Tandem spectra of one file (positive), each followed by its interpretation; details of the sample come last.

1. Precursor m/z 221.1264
SHORT, <15%: 58.066 [C3H8N+] / 68.097 / 84.960 / 90.977 / 105.070 [C8H9+] / 133.065 [C9H9O+ loss of CH9N2NaO] / 157.102 / 190.122. TALL, >50%: 194.115 [C9H17NNaO2+ loss of HCN] / 221.127 [C10H18N2NaO2+ precursor].
Assignment: Likely formula C10H18N2O2 ([M+Na]+, ion C10H18N2NaO2+). A better scan would help confirm this. Observed at 165 s.

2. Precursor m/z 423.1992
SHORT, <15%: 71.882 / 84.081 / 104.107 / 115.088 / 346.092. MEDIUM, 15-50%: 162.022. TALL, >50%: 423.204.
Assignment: Best ion formula, uncertain: C17H32N3O7S+. What was isolated is the M+1 isotope of that ion. Observed at 165 s.

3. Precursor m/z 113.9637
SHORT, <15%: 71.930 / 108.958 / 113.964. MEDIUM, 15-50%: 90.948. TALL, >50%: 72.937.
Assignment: Likely inorganic or metal-containing ion. Observed at 169 s.

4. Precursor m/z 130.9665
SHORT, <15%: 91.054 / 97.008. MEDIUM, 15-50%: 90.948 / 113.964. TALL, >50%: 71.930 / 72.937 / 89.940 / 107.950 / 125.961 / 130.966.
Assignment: Likely inorganic or metal-containing ion. Observed at 169 s.

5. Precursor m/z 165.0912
SHORT, <15%: 91.054 [C7H7+ loss of C3H6O2] / 95.049 [C6H7O+ loss of C4H6O] / 123.044 [C7H7O2+ loss of C3H6]. MEDIUM, 15-50%: 109.065 [C7H9O+ loss of C3H4O] / 119.086 [C9H11+ loss of CH2O2] / 123.081 [C8H11O+ loss of C2H2O] / 137.059 [C8H9O2+ loss of C2H4] / 137.096 [C9H13O+ loss of CO]. TALL, >50%: 142.967 / 165.091 [C10H13O2+ precursor].
Assignment: Composition C10H13O2+; not identified further. Observed at 171 s.

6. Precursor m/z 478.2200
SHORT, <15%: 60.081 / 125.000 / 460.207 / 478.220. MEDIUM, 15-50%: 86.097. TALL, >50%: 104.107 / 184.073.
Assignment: Small ions: 104.107 C5H14NO+, 86.097 C5H12N+, 60.081 C3H10N+. Commonly read as 104.107 (choline), though other structures fit. Observed at 172 s.

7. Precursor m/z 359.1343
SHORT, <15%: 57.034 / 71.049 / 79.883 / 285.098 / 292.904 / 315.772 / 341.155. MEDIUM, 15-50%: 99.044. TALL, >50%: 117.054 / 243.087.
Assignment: Tentative formulas, best first: C16H23O9+ (64% of fragment height); C17H19N4O5+ (73% of fragment height). Top candidate: [M+H]+ of C16H22O9. Assuming C16H23O9+: fragment formulas: 285.098 C13H17O7+, 243.087 C11H15O6+, 117.054 C5H9O3+, 99.044 C5H7O2+, 71.049 C4H7O+, 57.034 C3H5O+. Observed at 173 s.

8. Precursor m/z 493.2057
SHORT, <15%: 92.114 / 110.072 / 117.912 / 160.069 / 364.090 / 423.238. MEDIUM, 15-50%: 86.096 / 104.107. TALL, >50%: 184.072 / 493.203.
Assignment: Small ions: 104.107 C5H14NO+, 86.096 C5H12N+. Commonly read as 104.107 (choline), though other structures fit. Tentative formulas, best first: C24H30N4NaO6+ (73% of fragment height). Observed at 175 s.

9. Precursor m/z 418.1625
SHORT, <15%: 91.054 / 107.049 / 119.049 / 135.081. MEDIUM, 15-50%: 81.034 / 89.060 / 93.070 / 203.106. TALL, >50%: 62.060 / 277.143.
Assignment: Mass differences fit C2H8NO4P to 277.143. Small ions: 135.081 C9H11O+, 107.049 C7H7O+, 93.070 C7H9+, 91.054 C7H7+, 89.060 C4H9O2+, 81.034 C5H5O+, 62.060 C2H8NO+. Commonly read as 89.060 (polyethylene glycol unit), though other structures fit. Tentative formulas, best first: C18H29NO8P+ (97% of fragment height); C19H29ClNO7+ (97% of fragment height). Observed at 176 s.

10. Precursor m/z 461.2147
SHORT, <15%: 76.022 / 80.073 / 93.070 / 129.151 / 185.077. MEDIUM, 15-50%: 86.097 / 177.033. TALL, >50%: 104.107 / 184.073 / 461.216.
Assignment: Small ions: 104.107 C5H14NO+, 93.070 C7H9+, 86.097 C5H12N+. Commonly read as 104.107 (choline), though other structures fit. Observed at 178 s.

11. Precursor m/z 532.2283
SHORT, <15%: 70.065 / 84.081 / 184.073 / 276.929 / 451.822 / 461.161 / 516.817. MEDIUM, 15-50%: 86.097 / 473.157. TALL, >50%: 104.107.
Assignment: Mass differences fit C3H9N to 473.157. Small ions: 104.107 C5H14NO+, 86.097 C5H12N+, 84.081 C5H10N+, 70.065 C4H8N+. Commonly read as 104.107 (choline), though other structures fit. Tentative formulas, best first: C24H39NO10P+ (81% of fragment height). Observed at 179 s.

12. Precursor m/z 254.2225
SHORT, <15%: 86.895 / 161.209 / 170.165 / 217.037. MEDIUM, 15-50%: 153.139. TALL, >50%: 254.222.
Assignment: Tentative formulas, best first: C14H28N3O+ (70% of fragment height). Top candidate: [M+H]+ of C14H27N3O. Assuming C14H28N3O+: fragments: 170.165 C9H20N3+, 153.139 C9H17N2+. Observed at 180 s.

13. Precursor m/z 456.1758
SHORT, <15%: 51.990 / 70.065 [C4H8N+] / 72.081 [C4H10N+] / 82.032 / 146.982. MEDIUM, 15-50%: 86.096 [C5H12N+] / 397.102 [C18H18N2NaO7+ loss of C3H9N]. TALL, >50%: 104.107 [C5H14NO+].
Assignment: Best ion formula, uncertain: C21H27N3NaO7+. This ion alone may not settle the call. Observed at 180 s.

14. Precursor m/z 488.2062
MEDIUM, 15-50%: 76.022 [C2H6NS+] / 115.021 [C5H7OS+] / 145.061 [C5H9N2O3+] / 213.094 [C11H17O2S+] / 323.142 [C16H23N2O3S+] / 341.153 [C16H25N2O4S+]. TALL, >50%: 111.044 [C6H7O2+] / 162.022 [C5H8NO3S+] / 163.112 [C11H15O+] / 179.048.
Assignment: Best ion formula, uncertain: C21H34N3O8S+. Observed at 181 s.

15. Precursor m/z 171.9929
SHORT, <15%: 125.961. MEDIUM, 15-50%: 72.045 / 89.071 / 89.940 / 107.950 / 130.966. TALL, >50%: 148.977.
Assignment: Likely inorganic or metal-containing ion. Observed at 181 s.

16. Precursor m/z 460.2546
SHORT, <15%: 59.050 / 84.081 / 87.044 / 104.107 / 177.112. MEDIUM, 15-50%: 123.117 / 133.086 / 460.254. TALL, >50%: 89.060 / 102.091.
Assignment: Tentative formulas, best first: C22H38NO9+ (93% of fragment height). Assuming C22H38NO9+: peaks explained: 177.112 C8H17O4+, 133.086 C6H13O3+, 123.117 C9H15+, 89.060 C4H9O2+, 87.044 C4H7O2+, 59.050 C3H7O+. Observed at 182 s.

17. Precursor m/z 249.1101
SHORT, <15%: 84.960 / 117.070 [C9H9+] / 129.070 [C10H9+] / 143.085 [C11H11+] / 161.095 [C9H14NaO+ loss of C3H4O3] / 185.095 [C11H14NaO+ loss of CH2O2 + H2O] / 192.910 / 226.954 / 231.100 [C12H16NaO3+ loss of H2O]. TALL, >50%: 249.110 [C12H18NaO4+ precursor].
Assignment: Best ion formula, uncertain: C12H18NaO4+. Observed at 183 s.

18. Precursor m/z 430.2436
SHORT, <15%: 81.070 [C6H9+] / 84.081 [C5H10N+ tetrahydropyridinium (piperidine type)] / 99.044 [C5H7O2+] / 102.091 [C5H12NO+] / 115.039 [C5H7O3+ (piece *C(=O)CCC(=O)OC)] / 217.127. MEDIUM, 15-50%: 123.117 [C9H15+] / 159.065 [C7H11O4+ (piece *CCOC(=O)CCC(=O)OC)] / 430.243 [C21H36NO8+ precursor]. TALL, >50%: 216.123 [C10H18NO4+].
Assignment: [M+H]+ of C21H35NO8, probably COC(=O)CCC(=O)OCCN1C(C)(C)CC(OC(=O)CCC(=O)OC)CC1(C)C. Class: Carboxylic acids and derivatives. Observed at 184 s.
Chance of each structure for C21H35NO8 [M+H]+: COC(=O)CCC(=O)OCCN1C(C)(C)CC(OC(=O)CCC(=O)OC)CC1(C)C (0.78); none of these (0.22)

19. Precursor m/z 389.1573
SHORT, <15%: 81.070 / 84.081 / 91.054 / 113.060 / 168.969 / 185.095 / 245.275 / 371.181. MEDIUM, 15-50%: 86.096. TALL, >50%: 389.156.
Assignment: Small ions: 113.060 C6H9O2+, 91.054 C7H7+, 86.096 C5H12N+, 84.081 C5H10N+, 81.070 C6H9+. Commonly read as 91.054 (benzyl or tropylium), 86.096 (leucine or isoleucine immonium), 84.081 (lysine or pipecolate immonium), though other structures fit. Observed at 185 s.

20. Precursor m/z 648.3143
SHORT, <15%: 61.033 / 70.065 [C4H8N+] / 125.000 / 129.102 / 212.920 / 430.836 / 525.009. MEDIUM, 15-50%: 86.097 [C5H12N+]. TALL, >50%: 104.107 [C5H14NO+] / 184.073.
Assignment: Best ion formula, uncertain: C28H52NNaO12P+. This ion alone may not settle the call. Observed at 185 s.

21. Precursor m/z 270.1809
SHORT, <15%: 192.149 [C11H18N3+ loss of C2H6O3] / 239.158. MEDIUM, 15-50%: 136.087 [C7H10N3+] / 182.092 [C8H12N3O2+ loss of C5H12O]. TALL, >50%: 238.155 [C12H20N3O2+ loss of CH4O].
Assignment: Best ion formula, uncertain: C13H24N3O3+. A better scan would help confirm this. Observed at 188 s.

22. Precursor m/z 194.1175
SHORT, <15%: 107.049 [C7H7O+ loss of C4H9NO] / 135.080 [C9H11O+ loss of C2H5NO]. MEDIUM, 15-50%: 58.066 [C3H8N+]. TALL, >50%: 135.044 [C8H7O2+ loss of C3H9N] / 194.117 [C11H16NO2+ precursor].
Assignment: [M]+ of C11H16NO2; best candidate, uncertain: (4-carboxyphenyl)methyl-trimethylazanium, C[N+](C)(C)Cc1ccc(C(=O)O)cc1. Observed at 189 s.
Chance of each structure for C11H16NO2 [M]+: (4-carboxyphenyl)methyl-trimethylazanium, C[N+](C)(C)Cc1ccc(C(=O)O)cc1 (0.56); (3-carboxyphenyl)methyl-trimethylazanium, C[N+](C)(C)Cc1cccc(C(=O)O)c1 (0.06); none of these (0.38)

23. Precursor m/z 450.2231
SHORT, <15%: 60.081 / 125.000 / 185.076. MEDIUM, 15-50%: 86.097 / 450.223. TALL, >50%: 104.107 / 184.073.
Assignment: Small ions: 104.107 C5H14NO+, 86.097 C5H12N+. Commonly read as 104.107 (choline), though other structures fit. Observed at 189 s.

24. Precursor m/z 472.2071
SHORT, <15%: 70.065 [C4H8N+] / 72.081 / 84.081 [C5H10N+] / 146.982 [C2H5NaO4P+] / 289.139 / 339.142 / 472.203 [C20H36NNaO8P+ precursor]. MEDIUM, 15-50%: 86.096 [C5H12N+] / 413.132 [C17H27NaO8P+ loss of C3H9N]. TALL, >50%: 104.107 [C5H14NO+].
Assignment: Best ion formula, uncertain: C20H36NNaO8P+. This ion alone may not settle the call. Observed at 190 s.

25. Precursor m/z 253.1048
SHORT, <15%: 84.960 / 123.044 [C7H7O2+] / 170.163 / 235.095 [C11H16NaO4+ loss of H2O]. TALL, >50%: 253.104 [C11H18NaO5+ precursor].
Assignment: Best ion formula, uncertain: C11H18NaO5+. Observed at 191 s.

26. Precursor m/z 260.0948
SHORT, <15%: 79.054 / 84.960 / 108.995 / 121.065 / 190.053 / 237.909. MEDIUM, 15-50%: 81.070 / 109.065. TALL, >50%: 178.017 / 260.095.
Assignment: Tentative formulas, best first: C11H18NO4S+ (79% of fragment height). Top candidate: [M+H]+ of C11H17NO4S. Assuming C11H18NO4S+: assigned ions: 190.053 C7H12NO3S+, 178.017 C5H8NO4S+, 121.065 C8H9O+, 109.065 C7H9O+, 108.995 C2H5O3S+, 81.070 C6H9+, 79.054 C6H7+. Observed at 191 s.

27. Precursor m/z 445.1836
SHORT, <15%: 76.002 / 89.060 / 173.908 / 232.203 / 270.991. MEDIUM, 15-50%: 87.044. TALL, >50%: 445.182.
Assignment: Small ions: 89.060 C4H9O2+, 87.044 C4H7O2+. Commonly read as 89.060 (polyethylene glycol unit), though other structures fit. Tentative formulas, best first: C22H30NaO8+ (63% of fragment height). Observed at 192 s.

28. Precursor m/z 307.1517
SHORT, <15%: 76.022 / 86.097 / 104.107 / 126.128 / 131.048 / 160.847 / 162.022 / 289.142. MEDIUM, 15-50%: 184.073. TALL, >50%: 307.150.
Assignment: Mass differences fit H2O to 289.142. Small ions: 126.128 C8H16N+, 104.107 C5H14NO+, 86.097 C5H12N+. Commonly read as 104.107 (choline), though other structures fit. Observed at 193 s.

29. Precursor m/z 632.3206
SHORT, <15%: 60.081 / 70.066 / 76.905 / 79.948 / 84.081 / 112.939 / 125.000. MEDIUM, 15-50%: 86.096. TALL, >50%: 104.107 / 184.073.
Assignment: Small ions: 104.107 C5H14NO+, 86.096 C5H12N+. Commonly read as 104.107 (choline), though other structures fit. Tentative formulas, best first: C30H51NO11P+ (85% of fragment height). Observed at 194 s.

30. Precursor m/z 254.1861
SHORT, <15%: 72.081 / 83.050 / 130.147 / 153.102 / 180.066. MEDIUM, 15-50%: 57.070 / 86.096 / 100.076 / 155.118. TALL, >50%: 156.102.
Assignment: Tentative formulas, best first: C13H24N3O2+ (86% of fragment height). Top candidate: [M+H]+ of C13H23N3O2. Assuming C13H24N3O2+: fragments: 156.102 C8H14NO2+, 155.118 C8H15N2O+, 153.102 C8H13N2O+, 100.076 C5H10NO+, 86.096 C5H12N+, 83.050 C5H7O+, 72.081 C4H10N+, 57.070 C4H9+. Observed at 194 s.

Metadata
Organism or sample type: Mus musculus
Acquired on: Q Exactive
Preparation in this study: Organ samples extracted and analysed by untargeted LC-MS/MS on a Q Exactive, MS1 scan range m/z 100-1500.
Material: heart
Sex: female
Dataset: ABX 3D Mouse Plates 22-28
MassIVE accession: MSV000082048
